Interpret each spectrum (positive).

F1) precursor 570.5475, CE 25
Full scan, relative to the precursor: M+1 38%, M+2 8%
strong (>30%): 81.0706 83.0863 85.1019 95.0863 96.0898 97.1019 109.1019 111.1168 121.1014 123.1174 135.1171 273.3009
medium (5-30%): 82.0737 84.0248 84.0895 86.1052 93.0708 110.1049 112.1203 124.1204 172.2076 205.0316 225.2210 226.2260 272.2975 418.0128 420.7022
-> By mass alone: 135.1171 C10H15+, 123.1174 C9H15+, 121.1014 C9H13+, 111.1168 C8H15+, 109.1019 C8H13+, 97.1019 C7H13+, 95.0863 C7H11+, 93.0708 C7H9+, 85.1019 C6H13+, 83.0863 C6H11+, 81.0706 C6H9+. Tentative formulas, best first: C35H72NO4+ (score 0.49, explains 63%). Eluted at 476 s.

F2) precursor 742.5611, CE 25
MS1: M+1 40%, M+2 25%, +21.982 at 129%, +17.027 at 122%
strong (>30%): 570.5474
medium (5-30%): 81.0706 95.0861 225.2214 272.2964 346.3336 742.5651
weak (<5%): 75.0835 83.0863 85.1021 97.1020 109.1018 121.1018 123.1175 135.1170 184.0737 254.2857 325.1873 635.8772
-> By mass alone: 95.0861 C7H11+, 81.0706 C6H9+. Eluted at 478 s.

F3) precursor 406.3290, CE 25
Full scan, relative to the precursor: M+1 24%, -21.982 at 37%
strong (>30%): 360.3243 [C22H43NNaO+ loss of CH2O2] 406.3291 [C23H45NNaO3+ precursor]
medium (5-30%): 106.0220 145.1116
-> Tentative composition C23H45NNaO3+. A better scan would help confirm this. Confidence 0.86. Eluted at 474 s.
Structure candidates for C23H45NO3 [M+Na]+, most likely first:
0.09 Serinolamide A, CCCCCCCCCCCCCC=CCCC(=O)N(C)C(CO)COC
0.03 11-(dodecanoylamino)undecanoic acid, CCCCCCCCCCCC(=O)NCCCCCCCCCCC(=O)O
0.88 something else

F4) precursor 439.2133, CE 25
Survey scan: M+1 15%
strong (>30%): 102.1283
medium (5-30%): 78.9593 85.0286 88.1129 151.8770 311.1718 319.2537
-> By mass alone: 102.1283 C6H16N+, 88.1129 C5H14N+, 85.0286 C4H5O2+. Eluted at 476 s.

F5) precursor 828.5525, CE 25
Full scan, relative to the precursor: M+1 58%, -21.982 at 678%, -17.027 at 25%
strong (>30%): 86.0970 [C5H12N+] 146.9820 [C2H5NaO4P+] 645.4860 [C34H71NaO7P+] 769.4772 828.5484 [C46H80NNaO8P+ precursor]
medium (5-30%): 86.0926 184.0734 212.9179 437.4715 580.1664 580.6113 623.4948 628.6866 701.1208
-> C46H80NNaO8P+; most likely C46H80NO8P as [M+Na]+. No structure assigned. Class: Glycerophospholipids. Confidence 0.83. Eluted at 469 s.

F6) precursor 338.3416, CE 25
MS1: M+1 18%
strong (>30%): 88.1128 [C5H14N+] 97.1019 [C7H13+] 321.3154 338.3417 [C22H44NO+ precursor]
medium (5-30%): 81.0707 [C6H9+] 83.0861 [C6H11+] 95.0860 [C7H11+] 109.1013 [C8H13+] 111.0812 [C7H11O+] 111.1169 [C8H15+] 114.0919 [C6H12NO+] 118.0119 123.1176 [C9H15+] 128.1075 [C7H14NO+] 135.1172 [C10H15+] 139.1120 [C9H15O+] 149.1330 [C11H17+] 156.1383 [C9H18NO+] 225.9812 303.3054 [C22H39+ loss of H2O + NH3]
-> C22H44NO+; most likely C22H43NO as [M+H]+. No structure assigned. Class: Fatty Acyls. Confidence 0.89. Eluted at 470 s.

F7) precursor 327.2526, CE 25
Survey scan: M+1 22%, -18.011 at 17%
strong (>30%): 89.0603 95.0860 [C7H11+] 109.1017 [C8H13+] 127.1115 [C8H15O+] 327.2531 [C19H35O4+ precursor]
medium (5-30%): 80.0389 105.1116 240.0170
-> The ion is C19H35O4+. A better scan would help confirm this. Confidence 0.98. Eluted at 472 s.

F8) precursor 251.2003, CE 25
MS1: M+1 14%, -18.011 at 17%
strong (>30%): 223.9765 241.9880 251.2005 [C16H27O2+ precursor]
medium (5-30%): 79.0548 [C6H7+] 81.0704 [C6H9+] 85.1021 [C6H13+] 95.0494 [C6H7O+] 95.0859 [C7H11+] 98.0619 99.0804 [C6H11O+] 107.0860 [C8H11+] 109.1014 [C8H13+] 113.0963 [C7H13O+] 119.0855 [C9H11+] 121.1012 [C9H13+] 127.1121 [C8H15O+] 133.1008 135.0804 [C9H11O+] 135.1169 [C10H15+] 137.0961 [C9H13O+] 141.1273 [C9H17O+] 142.8687 147.1172 [C11H15+] 149.0959 [C10H13O+] 215.1793 233.1901
-> The ion is C16H27O2+. Confidence 0.91. Eluted at 474 s.

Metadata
Species: Homo sapiens
Mass spectrometer: Thermo Q Exactive Orbitrap
Run details: blank injection
Strain: RCC4
Extract: methanol-chloroform lipid extraction
Genotype: control shRNA (shNC)
Material: renal cancer cells
Medium: DMEM with 10% fetal bovine serum
Method: positive ion mode
Dataset: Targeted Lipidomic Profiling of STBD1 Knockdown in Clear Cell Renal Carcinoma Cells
